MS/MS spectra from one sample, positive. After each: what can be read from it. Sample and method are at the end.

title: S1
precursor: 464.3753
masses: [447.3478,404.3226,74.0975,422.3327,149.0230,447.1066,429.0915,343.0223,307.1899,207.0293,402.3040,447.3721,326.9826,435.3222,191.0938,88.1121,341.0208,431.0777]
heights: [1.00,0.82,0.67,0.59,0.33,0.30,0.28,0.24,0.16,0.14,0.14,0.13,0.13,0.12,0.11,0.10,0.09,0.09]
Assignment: Mass differences fit NH3 to 447.3478. Low-mass fragments fit 88.1121 C5H14N+. Retention time: 324 s.

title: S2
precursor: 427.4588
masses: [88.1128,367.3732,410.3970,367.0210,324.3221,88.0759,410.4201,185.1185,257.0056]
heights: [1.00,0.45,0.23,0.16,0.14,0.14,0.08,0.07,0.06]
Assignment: Low-mass fragments fit 88.1128 C5H14N+, 88.0759 C4H10NO+. Retention time: 326 s.

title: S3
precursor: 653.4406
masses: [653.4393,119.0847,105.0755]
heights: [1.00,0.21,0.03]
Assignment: Best ion formula, uncertain: C40H61O7+. This ion alone may not settle the call. Retention time: 329 s.
Annotated peaks: m/z 653.4393 C40H61O7+ precursor | m/z 119.0847 C9H11+

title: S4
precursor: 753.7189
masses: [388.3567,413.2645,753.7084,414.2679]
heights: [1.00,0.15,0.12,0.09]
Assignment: Best ion formula, uncertain: C48H94N2NaO2+. This ion alone may not settle the call. Retention time: 329 s.

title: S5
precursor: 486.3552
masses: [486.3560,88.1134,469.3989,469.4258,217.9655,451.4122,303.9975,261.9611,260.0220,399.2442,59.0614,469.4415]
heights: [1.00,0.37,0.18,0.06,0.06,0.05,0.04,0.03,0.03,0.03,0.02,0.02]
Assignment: Best ion formula, uncertain: C28H49NNaO4+. This ion alone may not settle the call. Retention time: 359 s.

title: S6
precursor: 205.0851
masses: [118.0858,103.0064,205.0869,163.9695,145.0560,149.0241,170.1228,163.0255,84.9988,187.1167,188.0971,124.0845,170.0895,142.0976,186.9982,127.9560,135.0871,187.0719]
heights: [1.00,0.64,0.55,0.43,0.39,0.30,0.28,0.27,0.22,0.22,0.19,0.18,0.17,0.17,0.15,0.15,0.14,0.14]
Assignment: Best ion formula, uncertain: C12H13O3+. The call may need more than this one scan. Some main peaks are unassigned, so the spectrum may be mixed. Retention time: 365 s.

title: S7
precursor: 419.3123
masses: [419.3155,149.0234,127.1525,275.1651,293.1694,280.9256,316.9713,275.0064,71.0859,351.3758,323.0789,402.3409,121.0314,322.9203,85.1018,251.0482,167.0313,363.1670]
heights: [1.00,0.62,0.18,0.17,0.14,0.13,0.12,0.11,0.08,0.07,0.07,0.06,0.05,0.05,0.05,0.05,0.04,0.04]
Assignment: Low-mass fragments fit 85.1018 C6H13+, 71.0859 C5H11+. Retention time: 396 s.

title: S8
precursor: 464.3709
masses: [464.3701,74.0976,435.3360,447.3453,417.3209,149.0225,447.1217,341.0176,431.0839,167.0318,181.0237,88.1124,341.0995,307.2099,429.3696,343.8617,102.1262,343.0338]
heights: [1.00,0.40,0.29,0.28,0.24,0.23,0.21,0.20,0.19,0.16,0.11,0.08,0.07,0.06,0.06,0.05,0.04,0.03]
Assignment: Mass differences fit NH3 to 447.3453. Low-mass fragments fit 88.1124 C5H14N+. Retention time: 396 s.

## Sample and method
Sample: run type: standard; method: reversed phase LC-QTOF; material: lipid standards
Title: Metabolomics Workbench ST000758 - GNPS - Effects of caloric restriction in HCR/LCR rats
Tags: Metabolomics Workbench, ST000758, MS analysis
